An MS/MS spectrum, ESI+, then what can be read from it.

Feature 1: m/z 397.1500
227.1075(340) [C15H15O2+]
257.1159(349) [C16H17O3+]
289.1432(350) [C17H21O4+]
317.1379(759) [C18H21O5+ (loss of CH4O4)]
333.1338(403) [C18H21O6+ (loss of CH2O2 + H2O)]
335.1487(652) [C18H23O6+ (loss of CH2O3)]
345.1328(515)
361.1277(358) [C19H21O7+ (loss of 2 H2O)]
363.1443(999)
381.1552(538)
Best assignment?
C19H25O9+; most likely C19H24O9 as [M+H]+. No structure assigned. Confidence 0.83. RT 290 s.

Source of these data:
Source given for the study: environmental samples
Instrument: Q Exactive
Preparation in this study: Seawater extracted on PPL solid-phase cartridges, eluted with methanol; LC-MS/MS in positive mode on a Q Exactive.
Material: seawater dissolved organic matter
Method: positive mode
Extract: PPL solid-phase extraction
Data set: Marine DOM Hawaii K-Bay Survey
